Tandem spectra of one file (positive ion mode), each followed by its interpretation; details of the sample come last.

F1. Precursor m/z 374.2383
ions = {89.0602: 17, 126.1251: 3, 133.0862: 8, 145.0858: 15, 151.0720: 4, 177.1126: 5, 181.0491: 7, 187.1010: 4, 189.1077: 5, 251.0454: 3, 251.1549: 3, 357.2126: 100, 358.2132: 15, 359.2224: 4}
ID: Tentative composition C15H36NO9+. The call may need more than this one scan. RT = 1.9 min

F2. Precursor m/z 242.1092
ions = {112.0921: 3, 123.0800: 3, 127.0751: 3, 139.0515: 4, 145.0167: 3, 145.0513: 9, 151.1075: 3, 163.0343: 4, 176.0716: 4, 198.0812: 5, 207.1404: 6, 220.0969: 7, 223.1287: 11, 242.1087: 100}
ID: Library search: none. No formula scored well. Low-mass fragments fit 151.1075 C5H15N2O3+. RT = 2.3 min

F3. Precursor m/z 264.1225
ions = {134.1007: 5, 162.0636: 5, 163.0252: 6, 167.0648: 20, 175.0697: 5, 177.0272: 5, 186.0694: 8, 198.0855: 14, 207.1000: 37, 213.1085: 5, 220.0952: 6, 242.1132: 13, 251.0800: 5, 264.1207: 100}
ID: Tentative composition C14H18NO4+. RT = 2.4 min

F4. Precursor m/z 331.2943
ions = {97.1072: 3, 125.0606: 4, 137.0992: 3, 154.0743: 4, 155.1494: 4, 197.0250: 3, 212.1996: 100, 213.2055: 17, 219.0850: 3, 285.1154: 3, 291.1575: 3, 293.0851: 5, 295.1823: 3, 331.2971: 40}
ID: Tentative composition C18H39N2O3+. This scan alone may not settle the call. RT = 3.8 min.
Structure candidates for C18H39N2O3 [M]+, most likely first: CCCCCCCCCC(=O)NCCC[N+](C)(C)CC(O)CO 0.36 | other 0.64
Peak assignments: 212.1996 C13H26NO+ | 331.2971 precursor

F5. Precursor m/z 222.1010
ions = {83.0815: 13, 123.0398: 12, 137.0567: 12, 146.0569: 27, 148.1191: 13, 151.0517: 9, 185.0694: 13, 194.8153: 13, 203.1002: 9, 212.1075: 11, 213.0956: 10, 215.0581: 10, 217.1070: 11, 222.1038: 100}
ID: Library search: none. No formula scored well. RT = 4.0 min

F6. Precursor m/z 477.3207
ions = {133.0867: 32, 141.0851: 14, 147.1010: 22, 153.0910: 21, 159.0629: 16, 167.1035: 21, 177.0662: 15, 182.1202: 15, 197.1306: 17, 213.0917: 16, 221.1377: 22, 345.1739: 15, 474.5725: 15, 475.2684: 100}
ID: Tentative composition C28H45O6+. RT = 4.2 min

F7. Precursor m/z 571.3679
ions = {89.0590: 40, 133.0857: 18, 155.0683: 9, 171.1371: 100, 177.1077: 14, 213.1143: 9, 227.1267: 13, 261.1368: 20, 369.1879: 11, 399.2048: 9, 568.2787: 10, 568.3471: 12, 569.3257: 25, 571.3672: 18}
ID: Tentative composition C27H55O12+. RT = 4.6 min.
Peak assignments: 89.0590 C4H9O2+ | 133.0857 C6H13O3+ | 171.1371 C10H19O2+ | 227.1267 C12H19O4+ | 571.3672 precursor

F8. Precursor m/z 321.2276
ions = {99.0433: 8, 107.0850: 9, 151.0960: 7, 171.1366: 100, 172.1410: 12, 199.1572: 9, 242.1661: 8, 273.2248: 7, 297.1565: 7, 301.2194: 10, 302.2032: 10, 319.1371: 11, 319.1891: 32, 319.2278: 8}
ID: Likely formula C16H32O6 ([M+H]+, ion C16H33O6+). RT = 4.7 min.
Structure candidates for C16H32O6 [M+H]+, most likely first: 2-[2-[2-(2-hydroxyethoxy)ethoxy]ethoxy]ethyl octanoate, CCCCCCCC(=O)OCCOCCOCCOCCO 0.32 | CCCCC(CC)C(=O)OCCOCCOCCOCCO 0.07 | other 0.61
Peak assignments: 99.0433 C5H7O2+ | 107.0850 C8H11+ | 151.0960 C6H15O4+ | 171.1366 C10H19O2+

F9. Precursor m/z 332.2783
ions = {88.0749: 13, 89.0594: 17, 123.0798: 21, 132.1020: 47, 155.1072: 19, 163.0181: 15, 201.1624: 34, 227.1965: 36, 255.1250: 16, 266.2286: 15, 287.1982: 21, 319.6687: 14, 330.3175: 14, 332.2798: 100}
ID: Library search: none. No formula scored well. Low-mass fragments fit 132.1020 C6H14NO2+, 89.0594 C4H9O2+, 88.0749 C4H10NO+. Commonly read as 89.0594 (polyethylene glycol unit), though other structures fit. RT = 4.8 min

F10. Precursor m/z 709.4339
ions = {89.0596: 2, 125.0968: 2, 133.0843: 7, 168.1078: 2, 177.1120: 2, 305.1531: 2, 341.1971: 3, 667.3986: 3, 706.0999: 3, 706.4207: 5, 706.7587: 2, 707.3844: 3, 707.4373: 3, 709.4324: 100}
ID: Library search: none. No formula scored well. Low-mass fragments fit 89.0596 C4H9O2+. Commonly read as 89.0596 (polyethylene glycol unit), though other structures fit. RT = 5.2 min

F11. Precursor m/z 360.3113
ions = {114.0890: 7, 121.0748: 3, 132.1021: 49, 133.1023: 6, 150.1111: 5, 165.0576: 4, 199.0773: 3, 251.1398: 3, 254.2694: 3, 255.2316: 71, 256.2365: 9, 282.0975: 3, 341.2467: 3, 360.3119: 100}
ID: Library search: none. Formula candidates: C20H42NO4+, score 0.30. Low-mass fragments fit 132.1021 C6H14NO2+. RT = 5.4 min

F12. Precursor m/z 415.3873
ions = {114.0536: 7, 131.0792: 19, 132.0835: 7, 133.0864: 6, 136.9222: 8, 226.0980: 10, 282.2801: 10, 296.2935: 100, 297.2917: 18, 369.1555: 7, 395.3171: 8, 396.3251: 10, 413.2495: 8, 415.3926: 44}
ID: Tentative composition C24H51N2O3+. This scan alone may not settle the call. RT = 5.6 min.
Structure candidates for C24H51N2O3 [M]+, most likely first: CCCCCCCCCCCCCCCC(=O)NCCC[N+](C)(C)CC(O)CO 0.43 | other 0.57
Peak assignments: 114.0536 C5H8NO2+ | 296.2935 C19H38NO+ | 415.3926 precursor

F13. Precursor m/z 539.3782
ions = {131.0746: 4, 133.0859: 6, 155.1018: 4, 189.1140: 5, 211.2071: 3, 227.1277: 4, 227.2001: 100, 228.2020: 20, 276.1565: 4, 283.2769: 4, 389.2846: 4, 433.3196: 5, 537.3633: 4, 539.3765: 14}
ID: Likely formula C27H54O10 ([M+H]+, ion C27H55O10+). Likely class: Glycerolipids. This scan alone may not settle the call. RT = 5.7 min.
Peak assignments: 133.0859 C6H13O3+ | 227.2001 C14H27O2+ | 539.3765 precursor

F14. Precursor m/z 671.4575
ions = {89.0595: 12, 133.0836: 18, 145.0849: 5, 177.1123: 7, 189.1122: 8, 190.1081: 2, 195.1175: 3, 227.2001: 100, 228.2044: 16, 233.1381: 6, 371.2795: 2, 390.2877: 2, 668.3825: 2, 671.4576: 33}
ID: Tentative composition C33H67O13+. RT = 5.8 min.
Peak assignments: 89.0595 C4H9O2+ | 145.0849 C7H13O3+ | 177.1123 C8H17O4+ | 189.1122 C9H17O4+ | 227.2001 C14H27O2+ | 233.1381 C11H21O5+ | 671.4576 precursor

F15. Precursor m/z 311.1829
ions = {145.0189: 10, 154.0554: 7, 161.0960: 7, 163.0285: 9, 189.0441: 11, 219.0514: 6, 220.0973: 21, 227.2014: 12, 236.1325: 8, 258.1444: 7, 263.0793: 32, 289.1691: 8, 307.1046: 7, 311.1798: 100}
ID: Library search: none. No formula scored well. RT = 5.9 min

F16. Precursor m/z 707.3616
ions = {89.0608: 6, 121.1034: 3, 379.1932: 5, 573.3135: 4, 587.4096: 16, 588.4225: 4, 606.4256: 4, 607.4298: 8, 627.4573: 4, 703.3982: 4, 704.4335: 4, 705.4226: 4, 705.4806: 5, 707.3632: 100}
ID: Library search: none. No formula scored well. RT = 5.9 min

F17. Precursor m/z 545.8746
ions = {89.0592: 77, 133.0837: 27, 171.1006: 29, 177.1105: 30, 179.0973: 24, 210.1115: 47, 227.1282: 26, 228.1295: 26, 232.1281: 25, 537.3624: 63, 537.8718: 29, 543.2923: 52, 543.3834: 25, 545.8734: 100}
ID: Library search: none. No formula scored well. Low-mass fragments fit 89.0592 C4H9O2+. Commonly read as 89.0592 (polyethylene glycol unit), though other structures fit. RT = 6.9 min

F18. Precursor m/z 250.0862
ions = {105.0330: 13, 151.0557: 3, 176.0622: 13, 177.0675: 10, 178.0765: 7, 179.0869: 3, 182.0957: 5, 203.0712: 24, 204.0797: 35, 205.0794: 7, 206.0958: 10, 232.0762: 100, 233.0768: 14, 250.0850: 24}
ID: The ion is C16H12NO2+. This scan alone may not settle the call. RT = 7.1 min

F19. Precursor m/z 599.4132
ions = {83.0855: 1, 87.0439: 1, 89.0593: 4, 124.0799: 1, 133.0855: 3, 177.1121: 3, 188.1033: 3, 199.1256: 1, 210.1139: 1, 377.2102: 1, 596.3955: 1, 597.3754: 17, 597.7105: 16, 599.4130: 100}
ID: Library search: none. No formula scored well. Low-mass fragments fit 133.0855 C6H13O3+, 89.0593 C4H9O2+, 83.0855 C6H11+. Commonly read as 133.0855 (polyethylene glycol unit), 89.0593 (polyethylene glycol unit), though other structures fit. RT = 7.8 min

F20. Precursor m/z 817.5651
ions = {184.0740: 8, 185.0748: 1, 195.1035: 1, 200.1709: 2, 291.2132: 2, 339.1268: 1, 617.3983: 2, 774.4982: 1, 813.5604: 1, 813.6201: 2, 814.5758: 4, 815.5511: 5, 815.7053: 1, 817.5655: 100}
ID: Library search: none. No formula scored well. RT = 8.3 min

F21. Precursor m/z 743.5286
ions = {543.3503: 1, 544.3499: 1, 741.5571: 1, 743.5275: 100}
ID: Tentative composition C41H75O11+. RT = 8.5 min

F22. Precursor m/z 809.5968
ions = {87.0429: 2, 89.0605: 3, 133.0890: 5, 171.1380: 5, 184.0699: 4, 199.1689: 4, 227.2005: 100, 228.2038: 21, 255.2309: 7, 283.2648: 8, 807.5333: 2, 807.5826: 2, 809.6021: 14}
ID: Tentatively the lipid PS 36:0 (C42H82NO10P, [M+NH4]+). Another ion of the same compound would help confirm this. RT = 8.5 min.
Peak assignments: 171.1380 C10H19O2+ | 199.1689 C12H23O2+ | 227.2005 C14H27O2+ | 255.2309 C16H31O2+ | 809.6021 precursor

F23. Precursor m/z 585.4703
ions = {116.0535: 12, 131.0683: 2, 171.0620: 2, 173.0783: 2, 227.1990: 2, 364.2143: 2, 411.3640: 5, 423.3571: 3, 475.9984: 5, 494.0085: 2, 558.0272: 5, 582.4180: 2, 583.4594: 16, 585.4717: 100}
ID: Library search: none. No formula scored well. RT = 8.8 min

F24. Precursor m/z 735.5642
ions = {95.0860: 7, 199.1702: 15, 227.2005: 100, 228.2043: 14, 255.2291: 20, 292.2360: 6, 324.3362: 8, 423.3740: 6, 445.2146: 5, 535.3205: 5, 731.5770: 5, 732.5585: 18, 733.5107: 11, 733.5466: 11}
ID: Tentative composition C40H79O11+. This scan alone may not settle the call. RT = 8.8 min.
Structure candidates for C40H78O11 [M+H]+, most likely first: CCCCCCCCCCCC(=O)OCCOCCOCCOCCOCCOCCOCCOCCOC(=O)CCCCCCCCCCC 0.14 | other 0.86
Peak assignments: 95.0860 C7H11+ | 227.2005 C14H27O2+

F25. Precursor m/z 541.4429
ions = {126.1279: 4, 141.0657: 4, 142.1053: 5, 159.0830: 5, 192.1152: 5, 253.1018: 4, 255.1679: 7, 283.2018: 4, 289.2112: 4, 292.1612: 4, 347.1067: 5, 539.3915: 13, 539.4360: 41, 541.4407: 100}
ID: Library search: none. No formula scored well. Low-mass fragments fit 141.0657 C6H9N2O2+, 126.1279 C8H16N+. RT = 8.8 min

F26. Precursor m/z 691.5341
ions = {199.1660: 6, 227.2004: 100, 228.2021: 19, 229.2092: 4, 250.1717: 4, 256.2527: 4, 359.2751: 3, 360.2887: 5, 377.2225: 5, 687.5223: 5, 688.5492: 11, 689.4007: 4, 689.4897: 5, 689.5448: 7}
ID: Tentative composition C38H75O10+. RT = 8.8 min.
Structure candidates for C38H74O10 [M+H]+, most likely first: CCCCCCCCCCCC(=O)OCCOCCOCCOCCOCCOCCOCCOC(=O)CCCCCCCCCCC 0.21 | other 0.79
Peak assignments: 227.2004 C14H27O2+

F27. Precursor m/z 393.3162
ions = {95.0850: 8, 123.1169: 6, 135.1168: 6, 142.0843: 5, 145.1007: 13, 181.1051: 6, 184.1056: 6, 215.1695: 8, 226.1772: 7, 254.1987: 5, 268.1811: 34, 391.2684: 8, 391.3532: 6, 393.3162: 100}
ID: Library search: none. No formula scored well. Low-mass fragments fit 145.1007 C11H13+, 135.1168 C10H15+, 123.1169 C9H15+, 95.0850 C7H11+. RT = 8.9 min

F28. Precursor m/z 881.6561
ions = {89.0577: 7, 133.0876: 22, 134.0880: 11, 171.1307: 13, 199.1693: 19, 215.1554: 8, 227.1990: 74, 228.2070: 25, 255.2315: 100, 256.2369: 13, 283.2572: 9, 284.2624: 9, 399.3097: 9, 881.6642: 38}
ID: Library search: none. No formula scored well. RT = 8.9 min

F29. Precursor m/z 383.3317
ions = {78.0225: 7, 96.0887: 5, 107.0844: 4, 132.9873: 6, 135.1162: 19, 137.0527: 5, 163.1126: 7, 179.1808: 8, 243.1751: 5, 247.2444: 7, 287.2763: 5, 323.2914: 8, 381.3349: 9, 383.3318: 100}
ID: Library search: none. No formula scored well. Low-mass fragments fit 135.1162 C10H15+, 107.0844 C8H11+. RT = 9.0 min
